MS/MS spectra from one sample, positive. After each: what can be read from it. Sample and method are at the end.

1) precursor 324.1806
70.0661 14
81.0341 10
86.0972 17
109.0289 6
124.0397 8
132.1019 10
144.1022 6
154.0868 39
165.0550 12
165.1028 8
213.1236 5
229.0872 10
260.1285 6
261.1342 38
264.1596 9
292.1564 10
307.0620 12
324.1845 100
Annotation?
Precursor loses CH4O to 292.1564. Low-mass fragments fit 154.0868 C8H12NO2+, 86.0972 C5H12N+, 81.0341 C5H5O+. Commonly read as 86.0972 (leucine or isoleucine immonium), though other structures fit. Elutes at 9.2 min.

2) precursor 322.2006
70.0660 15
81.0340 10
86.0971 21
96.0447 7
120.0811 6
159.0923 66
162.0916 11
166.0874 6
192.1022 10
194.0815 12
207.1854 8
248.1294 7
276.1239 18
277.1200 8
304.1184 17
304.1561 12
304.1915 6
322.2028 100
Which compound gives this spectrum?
Low-mass fragments fit 159.0923 C10H11N2+, 86.0971 C5H12N+, 70.0660 C4H8N+. Commonly read as 159.0923 (tryptophan immonium), 86.0971 (leucine or isoleucine immonium), 70.0660 (proline immonium), though other structures fit. Elutes at 9.2 min.

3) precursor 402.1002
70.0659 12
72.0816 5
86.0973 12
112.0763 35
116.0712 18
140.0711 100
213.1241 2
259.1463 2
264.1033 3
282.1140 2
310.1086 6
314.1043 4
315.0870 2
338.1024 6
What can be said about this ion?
Low-mass fragments fit 140.0711 C7H10NO2+, 116.0712 C5H10NO2+, 112.0763 C6H10NO+. Candidate ion formulas, none certain: C20H20NO6S+, score 0.65. Top candidate: [M+H]+ of C20H19NO6S. Elutes at 9.3 min.

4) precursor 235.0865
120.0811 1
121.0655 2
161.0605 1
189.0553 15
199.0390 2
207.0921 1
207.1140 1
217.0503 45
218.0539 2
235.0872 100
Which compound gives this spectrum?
Ion formula probably C15H11N2O+. The call may need more than this one scan. Elutes at 9.3 min.

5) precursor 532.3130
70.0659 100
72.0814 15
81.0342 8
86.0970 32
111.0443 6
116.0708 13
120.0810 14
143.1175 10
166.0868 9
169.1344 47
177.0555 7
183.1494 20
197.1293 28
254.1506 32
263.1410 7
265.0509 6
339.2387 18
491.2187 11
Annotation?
Ion formula probably C27H42N5O6+. Elutes at 9.2 min.

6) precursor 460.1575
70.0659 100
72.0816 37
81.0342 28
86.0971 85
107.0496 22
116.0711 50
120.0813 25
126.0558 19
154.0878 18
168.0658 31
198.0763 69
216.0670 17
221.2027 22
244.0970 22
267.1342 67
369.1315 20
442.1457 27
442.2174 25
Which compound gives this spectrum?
Low-mass fragments fit 116.0711 C5H10NO2+, 86.0971 C5H12N+, 70.0659 C4H8N+. Commonly read as 86.0971 (leucine or isoleucine immonium), 70.0659 (proline immonium), though other structures fit. Elutes at 9.3 min.

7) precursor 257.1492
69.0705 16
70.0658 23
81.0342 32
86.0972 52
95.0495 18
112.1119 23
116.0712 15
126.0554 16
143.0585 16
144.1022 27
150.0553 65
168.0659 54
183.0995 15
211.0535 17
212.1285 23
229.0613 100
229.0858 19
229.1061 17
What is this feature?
Precursor loses CH3NO to 212.1285. Low-mass fragments fit 144.1022 C7H14NO2+, 86.0972 C5H12N+, 81.0342 C5H5O+. Commonly read as 86.0972 (leucine or isoleucine immonium), though other structures fit. Elutes at 9.3 min.

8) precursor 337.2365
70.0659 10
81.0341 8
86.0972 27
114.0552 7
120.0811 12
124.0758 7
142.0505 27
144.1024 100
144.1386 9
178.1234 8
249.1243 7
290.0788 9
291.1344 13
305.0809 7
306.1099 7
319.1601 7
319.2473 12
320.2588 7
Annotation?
Low-mass fragments fit 144.1024 C7H14NO2+, 120.0811 C8H10N+, 86.0972 C5H12N+. Commonly read as 86.0972 (leucine or isoleucine immonium), though other structures fit. Elutes at 9.3 min.

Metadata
Source given for the study: cereal vinegar sediment (food)
MS platform: Q Exactive HF-X
Material: cereal vinegar sediment
Extract: 80% methanol
Method: positive mode, HSS T3, Q Exactive HF-X
Title: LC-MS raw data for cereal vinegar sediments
